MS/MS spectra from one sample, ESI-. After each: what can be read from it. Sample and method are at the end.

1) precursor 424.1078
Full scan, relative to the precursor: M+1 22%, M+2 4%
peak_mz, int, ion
79.9573, 22.7, 
80.9650, 6.0, HO3S-
162.0561, 100.0, C9H8NO2-
163.0587, 2.2, 
242.0130, 25.7, C9H8NO5S-
344.1485, 7.6, 
424.1073, 97.0, C19H22NO8S- precursor
What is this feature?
Best ion formula, uncertain: C19H22NO8S-. Confidence 0.74. RT 396 s. Collision energy 30.
Structure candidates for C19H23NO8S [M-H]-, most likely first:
- COc1cc(CC2NCCc3cc(O)c(OS(=O)(=O)O)cc32)cc(OC)c1OC (in silico) 7%
- COC(OC)c1ccc(C(OC)OC)c(NC(=O)c2ccccc2S(=O)(=O)O)c1 4%
- something else 89%

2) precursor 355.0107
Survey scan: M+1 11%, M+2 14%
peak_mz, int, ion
84.0457, 12.8, C4H6NO-
88.0403, 6.9, C3H6NO2-
116.0176, 29.3, C4H6NOS-
128.0354, 49.9, C5H6NO3-
162.0232, 100.0, C5H8NO3S-
193.9954, 26.5, C5H8NO3S2-
225.0525, 8.0, 
225.9676, 20.5, C5H8NO3S3-
337.1516, 5.8, 
355.0096, 20.2, C10H15N2O6S3- precursor
What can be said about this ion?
Best ion formula, uncertain: C10H15N2O6S3-. Likely class: Carboxylic acids and derivatives. Confidence 0.80. RT 317 s. Collision energy 30.

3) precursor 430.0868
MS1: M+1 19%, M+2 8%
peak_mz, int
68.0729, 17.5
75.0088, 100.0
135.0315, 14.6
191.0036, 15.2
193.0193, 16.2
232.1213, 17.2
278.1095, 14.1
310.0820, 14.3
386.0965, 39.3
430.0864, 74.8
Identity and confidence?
Losses from the precursor: CO2 to 386.0965. RT 289 s. Collision energy 30.

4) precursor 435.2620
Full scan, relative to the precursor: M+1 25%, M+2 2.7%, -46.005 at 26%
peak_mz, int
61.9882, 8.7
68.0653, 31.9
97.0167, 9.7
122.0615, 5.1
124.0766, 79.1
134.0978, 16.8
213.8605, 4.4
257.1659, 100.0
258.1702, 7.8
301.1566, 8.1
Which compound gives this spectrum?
Unknown. RT 382 s. Collision energy 30.

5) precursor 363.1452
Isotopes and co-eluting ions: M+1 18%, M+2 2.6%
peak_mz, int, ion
61.9884, 5.4, 
134.0372, 19.9, C8H6O2-•
149.0607, 100.0, C9H9O2-
150.0645, 3.1, 
165.0556, 4.6, C9H9O3-
167.0351, 3.6, 
195.0662, 2.1, 
197.0818, 23.0, C10H13O4-
317.0695, 3.6, 
363.1449, 18.1, C19H23O7- precursor
What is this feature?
Best ion formula, uncertain: C19H23O7-. Confidence 0.74. RT 376 s. Collision energy 30.
Structure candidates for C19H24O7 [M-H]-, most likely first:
- 6alpha-hydroxyeurycomalactone, CC1=CC(=O)C(O)C2(C)C1C(O)C(=O)C1(C)C3C(=O)OC(C3C)C(O)C12 20%
- something else 80%

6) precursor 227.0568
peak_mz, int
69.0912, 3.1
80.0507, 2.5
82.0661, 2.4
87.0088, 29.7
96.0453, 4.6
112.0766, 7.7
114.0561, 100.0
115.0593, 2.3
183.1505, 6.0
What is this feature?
Not annotated. The spectrum may be mixed. RT 263 s. Collision energy 30.

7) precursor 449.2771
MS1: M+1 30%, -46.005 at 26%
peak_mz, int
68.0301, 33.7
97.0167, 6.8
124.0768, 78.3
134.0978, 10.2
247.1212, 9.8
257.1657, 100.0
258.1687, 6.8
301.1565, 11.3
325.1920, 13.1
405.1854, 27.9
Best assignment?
Unassigned. RT 388 s. Collision energy 30.

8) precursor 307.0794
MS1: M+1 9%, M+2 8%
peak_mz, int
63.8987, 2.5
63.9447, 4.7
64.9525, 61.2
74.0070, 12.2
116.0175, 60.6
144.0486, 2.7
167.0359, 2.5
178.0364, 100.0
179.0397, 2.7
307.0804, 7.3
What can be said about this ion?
Losses from the precursor: C5H7NO3 to 178.0364. Formula candidates: C11H19N2O4S2- (score 0.89, explains 81%). If right, neutral C11H20N2O4S2, [M-H]-. If C11H19N2O4S2-: assigned ions: 178.0364 C6H12NOS2-, 116.0175 C4H6NOS-, 74.0070 C2H4NS-, 64.9525 HS2-. RT 393 s. Collision energy 30.

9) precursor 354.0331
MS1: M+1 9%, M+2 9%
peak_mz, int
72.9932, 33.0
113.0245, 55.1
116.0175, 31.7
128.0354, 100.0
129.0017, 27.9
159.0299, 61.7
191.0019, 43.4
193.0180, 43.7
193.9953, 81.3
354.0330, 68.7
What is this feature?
Not annotated. RT 265 s. Collision energy 30.

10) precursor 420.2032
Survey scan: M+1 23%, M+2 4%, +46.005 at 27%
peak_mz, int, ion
67.9861, 6.8, 
148.0400, 5.7, C8H6NO2-
162.0567, 3.3, 
163.0640, 24.4, C9H9NO2-•
166.0636, 3.2, 
181.0875, 3.9, 
193.0745, 26.2, C10H11NO3-•
208.0980, 100.0, C11H14NO3-
238.1086, 67.0, C12H16NO4-
420.2050, 7.0, C22H30NO7- precursor
What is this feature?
Best ion formula, uncertain: C22H30NO7-. Confidence 0.61. RT 391 s. Collision energy 30.

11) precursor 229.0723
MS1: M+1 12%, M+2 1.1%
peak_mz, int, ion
69.0700, 7.8, 
87.0089, 51.5, C3H3O3-
116.0721, 13.9, 
121.0295, 22.0, C7H5O2-
123.0452, 8.5, C7H7O2-
141.0559, 100.0, C7H9O3-
141.8161, 2.8, 
185.0827, 11.2, C9H13O4-
185.1662, 17.3, 
229.0720, 32.2, C10H13O6- precursor
Best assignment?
Best ion formula, uncertain: C10H13O6-. Confidence 0.89. RT 243 s. Collision energy 30.

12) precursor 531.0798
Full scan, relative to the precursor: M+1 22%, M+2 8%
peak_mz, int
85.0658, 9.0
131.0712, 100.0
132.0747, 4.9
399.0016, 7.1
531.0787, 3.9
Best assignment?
Unknown. RT 373 s. Collision energy 30.

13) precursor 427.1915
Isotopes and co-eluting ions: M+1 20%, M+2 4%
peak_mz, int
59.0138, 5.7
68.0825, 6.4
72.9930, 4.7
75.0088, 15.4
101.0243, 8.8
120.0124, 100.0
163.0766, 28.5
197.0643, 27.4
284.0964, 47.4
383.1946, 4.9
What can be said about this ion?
Formula candidates: C20H31N2O6S- (score 0.82, explains 73%). If right, neutral C20H32N2O6S, [M-H]-. If C20H31N2O6S-: main product ions: 284.0964 C13H18NO4S-, 197.0643 C10H13O2S-, 163.0766 C10H11O2-, 120.0124 C3H6NO2S-, 101.0243 C4H5O3-, 75.0088 C2H3O3-, 72.9930 C2HO3-, 59.0138 C2H3O2-. RT 357 s. Collision energy 30.

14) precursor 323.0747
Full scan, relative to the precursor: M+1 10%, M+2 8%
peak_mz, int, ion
72.0090, 2.5, 
84.0456, 12.2, C4H6NO-
93.0385, 2.3, 
116.0177, 6.4, C4H6NOS-
116.0542, 4.6, C5H10NS-
128.0356, 6.5, C5H6NO3-
160.0440, 5.6, C6H10NO2S-
162.0231, 100.0, C5H8NO3S-
251.1040, 3.0, 
323.0746, 3.9, C11H19N2O5S2- precursor
Identity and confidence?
Best ion formula, uncertain: C11H19N2O5S2-. Likely class: Carboxylic acids and derivatives. Confidence 0.51. RT 254 s. Collision energy 30.

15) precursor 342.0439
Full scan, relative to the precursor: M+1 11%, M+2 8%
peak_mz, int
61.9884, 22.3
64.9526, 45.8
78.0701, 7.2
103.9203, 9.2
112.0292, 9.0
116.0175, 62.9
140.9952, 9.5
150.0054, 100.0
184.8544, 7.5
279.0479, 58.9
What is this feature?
Formula candidates: C9H16N3O7S2- (score 0.81, explains 72%). If C9H16N3O7S2-: peaks explained: 116.0175 C4H6NOS-, 64.9526 HS2-. RT 276 s. Collision energy 30.

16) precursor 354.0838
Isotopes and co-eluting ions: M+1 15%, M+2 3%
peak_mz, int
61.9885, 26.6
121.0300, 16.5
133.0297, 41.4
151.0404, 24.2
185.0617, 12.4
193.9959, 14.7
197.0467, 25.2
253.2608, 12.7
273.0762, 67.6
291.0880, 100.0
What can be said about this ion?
Best ion formula, uncertain: C15H16NO9-. RT 254 s. Collision energy 30.

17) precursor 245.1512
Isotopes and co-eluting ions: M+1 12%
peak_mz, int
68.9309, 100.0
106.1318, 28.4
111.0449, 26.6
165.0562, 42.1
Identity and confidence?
Best ion formula, uncertain: C11H21N2O4-. Some main peaks are unassigned, so the spectrum may be mixed. RT 296 s. Collision energy 30.

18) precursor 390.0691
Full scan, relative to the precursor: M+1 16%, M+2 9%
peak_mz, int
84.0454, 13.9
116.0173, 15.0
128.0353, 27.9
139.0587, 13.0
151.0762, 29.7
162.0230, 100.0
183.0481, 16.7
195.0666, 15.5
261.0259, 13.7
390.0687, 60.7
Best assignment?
Losses from the precursor: C5H7NO3 to 261.0259. Formula candidates: C15H20NO7S2- (score 0.33, explains 92%); C17H17N3O4PS- (score 0.15, explains 89%). RT 431 s. Collision energy 30.

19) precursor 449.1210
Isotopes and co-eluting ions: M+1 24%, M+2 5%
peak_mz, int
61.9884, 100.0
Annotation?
Best ion formula, uncertain: C20H21N2O10-. This ion alone may not settle the call. Confidence 0.72. RT 299 s. Collision energy 30.

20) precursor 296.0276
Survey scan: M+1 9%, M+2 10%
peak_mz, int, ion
70.9962, 4.6, C3H3S-
72.9931, 10.4, C2HO3-
84.0457, 10.5, C4H6NO-
114.9861, 61.0, C4H3O2S-
116.0178, 6.3, C4H6NOS-
132.9967, 19.3, C4H5O3S-
135.0125, 15.1, C4H7O3S-
162.0233, 100.0, C5H8NO3S-
166.9841, 20.2, C4H7O3S2-
296.0275, 34.4, C9H14NO6S2- precursor
Which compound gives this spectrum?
Best ion formula, uncertain: C9H14NO6S2-. Confidence 0.70. RT 287 s. Collision energy 30.

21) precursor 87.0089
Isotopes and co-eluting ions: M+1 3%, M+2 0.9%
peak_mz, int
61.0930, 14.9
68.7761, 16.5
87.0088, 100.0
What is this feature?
Best ion formula, uncertain: C3H3O3-. Possibly formed in the source. RT 265 s. Collision energy 30.

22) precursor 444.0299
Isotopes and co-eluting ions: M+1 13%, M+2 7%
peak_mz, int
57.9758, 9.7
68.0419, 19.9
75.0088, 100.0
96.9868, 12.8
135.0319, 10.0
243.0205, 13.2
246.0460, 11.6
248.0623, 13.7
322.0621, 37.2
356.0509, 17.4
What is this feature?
Not annotated. RT 290 s. Collision energy 30.

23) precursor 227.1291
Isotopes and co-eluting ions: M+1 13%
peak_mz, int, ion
69.0944, 7.0, 
73.8925, 2.7, 
165.1282, 5.3, C11H17O-
209.1177, 7.1, C12H17O3-
227.1289, 100.0, C12H19O4- precursor
Best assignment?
C12H19O4-; most likely C12H20O4 as [M-H]-. No structure assigned. Confidence 0.70. RT 369 s. Collision energy 30.
Structure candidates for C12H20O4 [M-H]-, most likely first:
- CC12CCCC(O)C1(O)CC(C(=O)O)CC2 26%
- 7-(4-hydroxy-2-oxocyclopentyl)heptanoic acid, O=C(O)CCCCCCC1CC(O)CC1=O 6%
- something else 68%

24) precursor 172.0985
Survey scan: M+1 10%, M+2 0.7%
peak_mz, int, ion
52.8086, 2.1, 
53.6167, 2.1, 
57.1122, 2.3, 
69.8235, 2.6, 
88.0405, 56.9, C3H6NO2-
97.4404, 2.1, 
100.0769, 100.0, C5H10NO-
102.4483, 2.1, 
115.5546, 2.0, 
172.0980, 38.5, C8H14NO3- precursor
Identity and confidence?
C8H14NO3-; most likely C8H15NO3 as [M-H]-. No structure assigned. Confidence 0.95. RT 316 s. Collision energy 30.
Structure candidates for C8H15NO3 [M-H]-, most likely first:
- isovalerylalanine, CC(C)CC(=O)NC(C)C(=O)O 12%
- something else 88%

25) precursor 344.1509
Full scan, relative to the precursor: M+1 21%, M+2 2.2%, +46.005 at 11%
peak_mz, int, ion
162.0559, 100.0, C9H8NO2-
163.0594, 2.4, 
344.1502, 16.1, C19H22NO5- precursor
Best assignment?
[M-H]- of C19H23NO5; best candidate, uncertain: Tretoquinol, COc1cc(CC2NCCc3cc(O)c(O)cc32)cc(OC)c1OC. Likely class: Isoquinolines and derivatives. Confidence 0.60. RT 386 s. Collision energy 30.
Structure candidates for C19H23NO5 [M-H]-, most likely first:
- Tretoquinol, COc1cc(CC2NCCc3cc(O)c(O)cc32)cc(OC)c1OC 60%
- COc1cc(CC2NCCc3c(O)cc(O)cc32)cc(OC)c1OC 6%
- something else 34%

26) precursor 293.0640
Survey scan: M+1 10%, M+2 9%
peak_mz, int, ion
63.9447, 4.1, 
64.9525, 64.3, HS2-
74.0070, 10.7, C2H4NS-
89.0243, 2.1, 
116.0175, 65.4, C4H6NOS-
119.0352, 2.8, 
130.0333, 4.1, C5H8NOS-
164.0210, 100.0, C5H10NOS2-
165.0242, 3.0, 
293.0642, 6.2, C10H17N2O4S2- precursor
Annotation?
Best ion formula, uncertain: C10H17N2O4S2-. Likely class: Carboxylic acids and derivatives. Confidence 0.74. RT 330 s. Collision energy 30.
Structure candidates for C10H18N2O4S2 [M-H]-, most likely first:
- 2-acetamido-3-(2-acetamidopropyldisulfanyl)propanoic acid, CC(=O)NC(C)CSSCC(NC(C)=O)C(=O)O 42%
- something else 58%

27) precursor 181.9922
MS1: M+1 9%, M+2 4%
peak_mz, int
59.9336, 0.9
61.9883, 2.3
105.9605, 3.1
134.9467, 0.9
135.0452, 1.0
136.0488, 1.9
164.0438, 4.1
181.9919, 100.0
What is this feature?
Ion formula C7H4NO3S-; adduct and structure open. RT 245 s. Collision energy 30.

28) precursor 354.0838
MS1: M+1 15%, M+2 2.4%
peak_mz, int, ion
61.9885, 100.0, 
93.0348, 6.9, C6H5O-
123.0452, 5.5, C7H7O2-
127.0407, 6.2, C6H7O3-
133.0296, 27.3, C8H5O2-
151.0405, 17.2, C8H7O3-
197.0464, 16.5, C9H9O5-
216.2557, 5.1, 
273.0773, 57.8, 
291.0878, 97.7, 
What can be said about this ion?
Best ion formula, uncertain: C15H16NO9-. Confidence 0.54. RT 301 s. Collision energy 30.

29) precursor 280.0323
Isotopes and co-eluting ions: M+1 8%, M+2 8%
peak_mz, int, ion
64.9524, 6.2, HS2-
73.0116, 20.8, C3H5S-
84.0454, 13.5, C4H6NO-
85.0295, 2.1, 
116.0174, 18.9, C4H6NOS-
128.0350, 8.1, C5H6NO3-
150.9893, 9.2, C4H7O2S2-
162.0229, 100.0, C5H8NO3S-
280.0318, 11.2, C9H14NO5S2- precursor
Which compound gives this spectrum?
C9H14NO5S2-; most likely C9H15NO5S2 as [M-H]-. No structure assigned. Confidence 0.85. RT 389 s. Collision energy 30.
Structure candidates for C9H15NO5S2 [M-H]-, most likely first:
- COC(=O)CCSSCC(NC(C)=O)C(=O)O 31%
- something else 69%

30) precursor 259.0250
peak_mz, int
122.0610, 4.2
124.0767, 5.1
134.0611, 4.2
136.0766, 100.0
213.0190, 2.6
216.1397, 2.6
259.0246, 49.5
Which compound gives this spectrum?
Best ion formula, uncertain: C13H7O6-. Some main peaks are unassigned, so the spectrum may be mixed. The spectrum may be mixed. RT 415 s. Collision energy 30.

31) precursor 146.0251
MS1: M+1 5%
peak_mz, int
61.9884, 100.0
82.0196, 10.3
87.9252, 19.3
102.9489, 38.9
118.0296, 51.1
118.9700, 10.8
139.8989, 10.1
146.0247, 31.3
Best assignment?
Best ion formula, uncertain: C8H4NO2-. Some main peaks are unassigned, so the spectrum may be mixed. RT 242 s. Collision energy 30.

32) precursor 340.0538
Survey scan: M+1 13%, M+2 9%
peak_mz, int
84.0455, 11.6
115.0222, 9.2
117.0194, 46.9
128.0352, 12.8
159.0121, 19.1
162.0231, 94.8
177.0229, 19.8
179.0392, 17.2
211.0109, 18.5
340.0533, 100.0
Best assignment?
Losses from the precursor: C5H7NO3 to 211.0109. Formula candidates: C11H18NO7S2- (score 0.51, explains 74%). If right, neutral C11H19NO7S2, [M-H]-. If C11H18NO7S2-: main product ions: 211.0109 C6H11O4S2-, 179.0392 C6H11O4S-, 177.0229 C6H9O4S-, 162.0231 C5H8NO3S-, 159.0121 C6H7O3S-, 128.0352 C5H6NO3-, 117.0194 C4H5O4-, 115.0222 C5H7OS-, 84.0455 C4H6NO-. RT 290 s. Collision energy 30.

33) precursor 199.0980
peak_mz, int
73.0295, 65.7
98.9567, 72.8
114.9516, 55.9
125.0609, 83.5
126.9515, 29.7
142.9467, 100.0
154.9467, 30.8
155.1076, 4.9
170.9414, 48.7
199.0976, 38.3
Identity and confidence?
Best ion formula, uncertain: C10H15O4-. Some main peaks are unassigned, so the spectrum may be mixed. The spectrum may be mixed. RT 309 s. Collision energy 30.

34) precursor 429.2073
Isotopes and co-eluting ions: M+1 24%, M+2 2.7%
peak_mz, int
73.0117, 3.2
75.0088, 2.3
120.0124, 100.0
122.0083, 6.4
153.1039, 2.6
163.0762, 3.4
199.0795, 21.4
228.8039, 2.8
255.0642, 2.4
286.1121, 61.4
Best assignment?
Formula candidates: C20H33N2O6S- (score 0.56, explains 84%). If right, neutral C20H34N2O6S, [M-H]-. If C20H33N2O6S-: main product ions: 286.1121 C13H20NO4S-, 199.0795 C10H15O2S-, 120.0124 C3H6NO2S-. RT 355 s. Collision energy 30.

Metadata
Acquired on: Thermo Scientific Q Exactive Plus
Repository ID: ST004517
